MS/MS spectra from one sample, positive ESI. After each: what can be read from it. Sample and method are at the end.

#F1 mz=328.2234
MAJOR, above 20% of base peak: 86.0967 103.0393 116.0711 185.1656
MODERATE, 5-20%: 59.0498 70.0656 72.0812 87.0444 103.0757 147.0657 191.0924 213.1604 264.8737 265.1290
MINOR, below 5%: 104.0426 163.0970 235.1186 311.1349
[M+H]+ of C16H29N3O4; a weak lead is Ile-Val-Pro, CCC(C)C(N)C(=O)NC(C(=O)N1CCCC1C(=O)O)C(C)C or something close to it. Eluted at 2.0 min.
Annotated peaks: 59.0498 C3H7O+; 70.0656 C4H8N+; 72.0812 C4H10N+; 86.0967 C5H12N+; 87.0444 C4H7O2+; 103.0393 C4H7O3+; 103.0757 C5H11O2+; 116.0711 C5H10NO2+; 147.0657 C6H11O4+ (C10H19N3 lost); 163.0970 C7H15O4+ (C9H15N3 lost); 185.1656 C10H21N2O+ (C6H9NO3 lost); 213.1604 C11H21N2O2+ (C5H9NO2 lost)

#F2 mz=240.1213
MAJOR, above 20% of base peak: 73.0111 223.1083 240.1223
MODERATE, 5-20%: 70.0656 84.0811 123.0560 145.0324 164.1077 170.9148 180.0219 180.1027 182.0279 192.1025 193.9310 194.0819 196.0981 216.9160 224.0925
Composition C10H19NNaO4+; not identified further. This ion alone may not settle the call. Some main peaks are unassigned, so the spectrum may be mixed. Eluted at 2.0 min.

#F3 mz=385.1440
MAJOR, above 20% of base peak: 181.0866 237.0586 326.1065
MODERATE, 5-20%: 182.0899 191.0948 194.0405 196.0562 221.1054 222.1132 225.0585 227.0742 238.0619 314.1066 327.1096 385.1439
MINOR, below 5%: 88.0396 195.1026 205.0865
Ion C17H25N2O6S+, likely [M+H]+ of C17H24N2O6S; structure open. Eluted at 2.0 min.
Annotated peaks: 88.0396 C3H6NO2+; 181.0866 C10H13O3+; 194.0405 C10H10O2S+•; 195.1026 C11H15O3+ (C6H10N2O3S lost); 196.0562 C10H12O2S+•; 205.0865 C12H13O3+ (C5H12N2O3S lost); 222.1132 C12H16NO3+ (C5H9NO3S lost); 225.0585 C11H13O3S+ (C6H12N2O3 lost); 227.0742 C11H15O3S+ (C6H10N2O3 lost); 237.0586 C12H13O3S+ (C5H12N2O3 lost); 314.1066 C14H20NO5S+ (C3H5NO lost); 326.1065 C15H20NO5S+ (C2H5NO lost); 385.1439 C17H25N2O6S+ precursor

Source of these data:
Organism: Homo sapiens
Instrument: Q Exactive
Run details: treatment: vegan diet; extract: methanol-water (1:1); material: feces; method: Q Exactive, C18 reverse phase, positive mode; material form: aqueous
Study: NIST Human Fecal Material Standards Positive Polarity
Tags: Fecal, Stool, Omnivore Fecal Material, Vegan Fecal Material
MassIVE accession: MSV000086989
